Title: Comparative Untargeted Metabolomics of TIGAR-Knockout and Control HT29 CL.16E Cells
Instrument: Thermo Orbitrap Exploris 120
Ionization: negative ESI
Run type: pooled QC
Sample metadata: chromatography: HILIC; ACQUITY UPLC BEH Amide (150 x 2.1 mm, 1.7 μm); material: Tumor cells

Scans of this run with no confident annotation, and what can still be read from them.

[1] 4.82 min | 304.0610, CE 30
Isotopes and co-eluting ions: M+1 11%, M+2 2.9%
(74.0247 504) <C2H4NO2->,(99.0563 183) <C4H7N2O->,(100.0039 210) <C3H2NO3->,(113.0356 216) <C4H5N2O2->,(125.0356 248) <C5H5N2O2->,(127.0511 212) <C5H7N2O2->,(128.0353 444) <C5H6NO3->,(143.0463 477) <C5H7N2O3->,(155.0826 381) <C7H11N2O2->,(160.0072 768) <C5H6NO3S->,(165.0669 609) <C8H9N2O2->,(181.0617 250) <C8H9N2O3->,(202.0788 285),(209.0565 261) <C9H9N2O4- (loss of CH5NO2S)>,(225.0515 1000) <C9H9N2O5- (loss of CH5NOS)>,(226.0549 230),(253.0462 632) <C10H9N2O6- (loss of H5NS)>,(254.0494 192)
Interpretation: Best ion formula, uncertain: C10H14N3O6S-. A better scan would help confirm this.

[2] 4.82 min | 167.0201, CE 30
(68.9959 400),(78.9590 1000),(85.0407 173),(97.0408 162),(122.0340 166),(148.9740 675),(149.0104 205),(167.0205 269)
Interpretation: Reads as inorganic or metal-containing ion. The spectrum may be mixed.

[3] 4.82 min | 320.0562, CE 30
(71.0138 156) <C3H3O2->,(74.0246 86) <C2H4NO2->,(105.9970 117) <C2H4NO2S->,(113.0242 240) <C5H5O3->,(115.0036 93) <C4H3O4->,(128.0353 201) <C5H6NO3->,(133.0146 135) <C4H5O5->,(143.0466 99) <C5H7N2O3->,(144.0352 85),(145.0314 127),(157.0317 144) <C5H7N3OS-•>,(175.0190 83) <C5H7N2O3S->,(187.0425 95) <C8H11O3S->,(201.0215 82),(202.0788 1000),(203.0860 519),(205.0532 159) <C8H13O4S->,(225.0518 99) <C9H9N2O5- (loss of CH5NO2S)>
Interpretation: Composition C10H14N3O7S-; not identified further. A better scan would help confirm this.

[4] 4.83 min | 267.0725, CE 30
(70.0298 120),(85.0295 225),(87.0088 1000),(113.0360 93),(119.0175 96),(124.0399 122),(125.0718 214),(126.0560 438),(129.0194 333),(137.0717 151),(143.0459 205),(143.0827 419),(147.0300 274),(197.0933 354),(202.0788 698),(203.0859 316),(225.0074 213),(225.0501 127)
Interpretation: Composition C9H15O9-; not identified further. A better scan would help confirm this. Much of the strong signal is not assigned to this ion. The spectrum may be mixed.

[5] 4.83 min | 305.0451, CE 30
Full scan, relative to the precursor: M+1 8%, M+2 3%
(74.0247 783) <C2H4NO2->,(97.0406 343) <C4H5N2O->,(99.0563 303) <C4H7N2O->,(100.0039 367) <C3H2NO3->,(113.0357 312) <C4H5N2O2->,(128.0353 1000) <C5H6NO3->,(143.0462 440) <C5H7N2O3->,(153.0668 314) <C7H9N2O2->,(155.0826 454) <C7H11N2O2->,(160.0074 974) <C5H6NO3S->,(165.0670 602) <C8H9N2O2->,(175.0181 359) <C5H7N2O3S->,(182.0935 347),(202.0788 883),(203.0862 399),(209.0566 313) <C9H9N2O4- (loss of CH4O3S)>,(225.0516 953) <C9H9N2O5- (loss of CH4O2S)>,(253.0462 774) <C10H9N2O6- (loss of H4OS)>
Interpretation: Best ion formula, uncertain: C10H13N2O7S-.

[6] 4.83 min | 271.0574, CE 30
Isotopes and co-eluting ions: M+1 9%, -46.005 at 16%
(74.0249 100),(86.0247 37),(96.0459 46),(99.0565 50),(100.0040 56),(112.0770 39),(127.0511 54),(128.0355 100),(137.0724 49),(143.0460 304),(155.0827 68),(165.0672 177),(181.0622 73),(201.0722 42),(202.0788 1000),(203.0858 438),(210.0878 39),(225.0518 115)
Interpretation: Best ion formula, uncertain: C10H11N2O7-. Much of the strong signal is not assigned to this ion.

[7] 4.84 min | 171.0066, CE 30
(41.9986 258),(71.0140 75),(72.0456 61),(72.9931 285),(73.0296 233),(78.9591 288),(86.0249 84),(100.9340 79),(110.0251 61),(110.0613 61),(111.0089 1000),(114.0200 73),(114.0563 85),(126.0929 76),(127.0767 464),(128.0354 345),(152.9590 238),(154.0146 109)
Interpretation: Best ion formula, uncertain: C3H8O6P-. Much of the strong signal is not assigned to this ion. The spectrum may be mixed.

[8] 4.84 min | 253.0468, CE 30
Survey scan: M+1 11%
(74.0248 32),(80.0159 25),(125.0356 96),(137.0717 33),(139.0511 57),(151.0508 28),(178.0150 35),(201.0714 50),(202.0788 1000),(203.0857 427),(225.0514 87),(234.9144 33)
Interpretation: Composition C10H9N2O6-; not identified further. A better scan would help confirm this. Much of the strong signal is not assigned to this ion.

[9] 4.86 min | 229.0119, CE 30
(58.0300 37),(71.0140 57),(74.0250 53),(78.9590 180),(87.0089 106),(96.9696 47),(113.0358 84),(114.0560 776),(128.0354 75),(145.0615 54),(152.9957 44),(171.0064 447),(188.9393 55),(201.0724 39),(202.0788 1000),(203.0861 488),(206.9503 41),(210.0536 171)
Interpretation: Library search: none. No confident formula. Small ions: 113.0358 C4H5N2O2-, 87.0089 C3H3O3-, 74.0250 C2H4NO2-, 71.0140 C3H3O2-. The spectrum may be mixed.

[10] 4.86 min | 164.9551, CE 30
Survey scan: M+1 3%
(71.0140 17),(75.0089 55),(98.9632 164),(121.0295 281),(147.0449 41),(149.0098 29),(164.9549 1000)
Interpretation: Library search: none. No confident formula.

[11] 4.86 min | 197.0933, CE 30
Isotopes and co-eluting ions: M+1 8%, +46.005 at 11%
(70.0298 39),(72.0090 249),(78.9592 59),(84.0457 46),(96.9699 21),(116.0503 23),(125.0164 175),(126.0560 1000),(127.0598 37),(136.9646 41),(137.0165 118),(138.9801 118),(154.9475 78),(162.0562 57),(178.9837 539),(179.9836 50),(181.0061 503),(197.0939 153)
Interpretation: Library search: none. No confident formula. Small ions: 126.0560 C6H8NO2-, 72.0090 C2H2NO2-.

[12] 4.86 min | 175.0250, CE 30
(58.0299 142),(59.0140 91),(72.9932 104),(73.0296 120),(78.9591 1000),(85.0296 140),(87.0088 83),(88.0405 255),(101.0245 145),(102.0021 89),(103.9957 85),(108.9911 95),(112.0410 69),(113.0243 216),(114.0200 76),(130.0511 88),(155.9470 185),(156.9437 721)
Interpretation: Best ion formula, uncertain: C6H7O6-. Another ion of the same compound would help confirm this. Much of the strong signal is not assigned to this ion. The spectrum may be mixed.

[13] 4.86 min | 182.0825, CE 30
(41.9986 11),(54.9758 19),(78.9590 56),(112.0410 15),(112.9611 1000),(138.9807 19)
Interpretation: Best ion formula, uncertain: C9H12NO3-. Another ion of the same compound would help confirm this. Much of the strong signal is not assigned to this ion. The spectrum may be mixed.

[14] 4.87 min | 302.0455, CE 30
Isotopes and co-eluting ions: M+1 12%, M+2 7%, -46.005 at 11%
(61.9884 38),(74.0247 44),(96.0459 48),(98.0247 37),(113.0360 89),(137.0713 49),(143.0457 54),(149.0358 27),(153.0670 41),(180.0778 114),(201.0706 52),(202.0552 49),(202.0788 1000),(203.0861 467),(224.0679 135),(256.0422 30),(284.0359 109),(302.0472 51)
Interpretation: Composition C10H12N3O6S-; not identified further. A better scan would help confirm this. Much of the strong signal is not assigned to this ion.

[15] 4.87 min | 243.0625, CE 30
(78.9591 859),(85.0407 171) <C3H5N2O->,(100.0041 178) <C3H2NO3->,(110.0616 95) <C6H8NO->,(113.0358 324) <C4H5N2O2->,(114.0563 903) <C5H8NO2->,(126.0564 191) <C6H8NO2->,(128.0354 1000) <C5H6NO3->,(137.0978 92),(143.0465 177) <C5H7N2O3->,(152.9963 312),(168.0433 952) <C8H8O4-•>,(169.0470 99),(171.0063 121),(198.1135 331),(199.1141 102),(202.0788 671),(203.0862 375)
Interpretation: Best ion formula, uncertain: C9H11N2O6-. The spectrum may be mixed.

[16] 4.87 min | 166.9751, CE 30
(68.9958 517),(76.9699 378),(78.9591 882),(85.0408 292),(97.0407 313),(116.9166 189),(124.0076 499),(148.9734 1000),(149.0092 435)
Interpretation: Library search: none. No confident formula. The spectrum may be mixed.

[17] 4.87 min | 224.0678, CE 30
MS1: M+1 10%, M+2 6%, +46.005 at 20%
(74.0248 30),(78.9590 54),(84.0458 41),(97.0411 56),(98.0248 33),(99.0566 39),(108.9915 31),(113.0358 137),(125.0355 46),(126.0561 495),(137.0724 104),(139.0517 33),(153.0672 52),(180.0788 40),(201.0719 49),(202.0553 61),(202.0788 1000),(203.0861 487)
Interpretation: Best ion formula, uncertain: C9H10N3O4-. Much of the strong signal is not assigned to this ion.

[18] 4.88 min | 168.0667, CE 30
(41.9985 302) <CNO->,(59.0139 188) <C2H3O2->,(68.9956 276),(71.0139 402) <C3H3O2- (loss of C5H7NO)>,(76.9701 255),(78.9589 819),(80.9653 198),(87.0090 217) <C3H3O3- (loss of C5H7N)>,(94.9808 238),(96.9697 214),(98.0246 567) <C4H4NO2- (loss of C4H6O)>,(112.0403 670) <C5H6NO2- (loss of C3H4O)>,(124.0767 613) <C7H10NO- (loss of CO2)>,(140.0716 253) <C7H10NO2- (loss of CO)>,(148.9732 473),(150.9706 187),(150.9891 214),(168.0664 1000) <precursor>
Interpretation: Best ion formula, uncertain: C8H10NO3-. The spectrum may be mixed.

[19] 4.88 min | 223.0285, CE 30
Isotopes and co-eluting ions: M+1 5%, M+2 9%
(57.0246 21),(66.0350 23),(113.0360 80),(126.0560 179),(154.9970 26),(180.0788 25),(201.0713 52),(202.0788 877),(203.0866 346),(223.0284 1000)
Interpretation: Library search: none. No confident formula.

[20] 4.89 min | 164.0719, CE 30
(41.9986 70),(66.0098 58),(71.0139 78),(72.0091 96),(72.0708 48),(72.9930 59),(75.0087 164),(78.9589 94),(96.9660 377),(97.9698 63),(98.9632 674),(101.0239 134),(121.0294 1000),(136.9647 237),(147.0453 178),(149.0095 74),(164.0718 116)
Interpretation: Tentatively Phenylalanine, NC(Cc1ccccc1)C(=O)O or a related isomer (C9H11NO2, [M-H]-). The spectrum may be mixed.

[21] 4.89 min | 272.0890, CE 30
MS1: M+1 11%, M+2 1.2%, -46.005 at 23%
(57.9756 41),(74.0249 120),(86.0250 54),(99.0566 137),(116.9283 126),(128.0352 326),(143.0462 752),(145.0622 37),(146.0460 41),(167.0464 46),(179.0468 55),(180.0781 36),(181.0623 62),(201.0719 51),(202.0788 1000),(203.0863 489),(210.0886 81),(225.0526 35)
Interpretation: Composition C10H14N3O6-; not identified further. Much of the strong signal is not assigned to this ion.

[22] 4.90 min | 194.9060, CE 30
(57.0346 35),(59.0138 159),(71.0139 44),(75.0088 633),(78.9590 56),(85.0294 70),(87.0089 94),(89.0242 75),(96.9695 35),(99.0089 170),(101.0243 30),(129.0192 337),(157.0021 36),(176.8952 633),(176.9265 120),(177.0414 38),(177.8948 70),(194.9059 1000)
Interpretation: Reads as inorganic or metal-containing ion. A better scan would help confirm this. The spectrum may be mixed.

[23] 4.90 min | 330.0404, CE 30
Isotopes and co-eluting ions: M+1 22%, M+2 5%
(57.9757 1000) <CNS->,(74.0248 48) <C2H4NO2->,(99.0563 47) <C4H7N2O->,(128.0352 199) <C5H6NO3->,(143.0462 293) <C5H7N2O3->,(155.0826 28),(165.0666 76) <C8H9N2O2->,(171.0067 27),(179.0465 82) <C8H7N2O3->,(181.0612 59) <C8H9N2O3->,(202.0788 347),(203.0863 170),(209.0574 43) <C9H9N2O4->,(210.0883 68) <C9H12N3O3->,(225.0518 115) <C9H9N2O5->,(253.0467 48) <C10H9N2O6- (loss of CH3NOS)>,(254.0785 30),(272.0890 44)
Interpretation: C11H12N3O7S-; most likely C11H13N3O7S as [M-H]-. No structure assigned. A better scan would help confirm this.

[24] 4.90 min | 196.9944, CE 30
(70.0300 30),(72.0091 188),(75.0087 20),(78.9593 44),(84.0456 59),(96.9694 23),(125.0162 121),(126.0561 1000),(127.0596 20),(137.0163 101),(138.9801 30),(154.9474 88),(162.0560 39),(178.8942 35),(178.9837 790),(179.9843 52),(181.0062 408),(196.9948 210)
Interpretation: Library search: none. No confident formula. Mass differences fit H2O to 178.9837. The spectrum may be mixed.

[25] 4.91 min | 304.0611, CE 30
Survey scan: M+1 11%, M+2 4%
(74.0248 610) <C2H4NO2->,(99.0564 213) <C4H7N2O->,(100.0040 206) <C3H2NO3->,(113.0356 240) <C4H5N2O2->,(125.0359 273) <C5H5N2O2->,(127.0514 225) <C5H7N2O2->,(128.0353 500) <C5H6NO3->,(143.0463 494) <C5H7N2O3->,(155.0827 390) <C7H11N2O2->,(160.0073 807) <C5H6NO3S->,(165.0669 615) <C8H9N2O2->,(181.0621 269) <C8H9N2O3->,(202.0788 352),(209.0564 306) <C9H9N2O4- (loss of CH5NO2S)>,(225.0516 1000) <C9H9N2O5- (loss of CH5NOS)>,(226.0553 259),(253.0464 715) <C10H9N2O6- (loss of H5NS)>,(254.0492 217)
Interpretation: Best ion formula, uncertain: C10H14N3O6S-. A better scan would help confirm this.
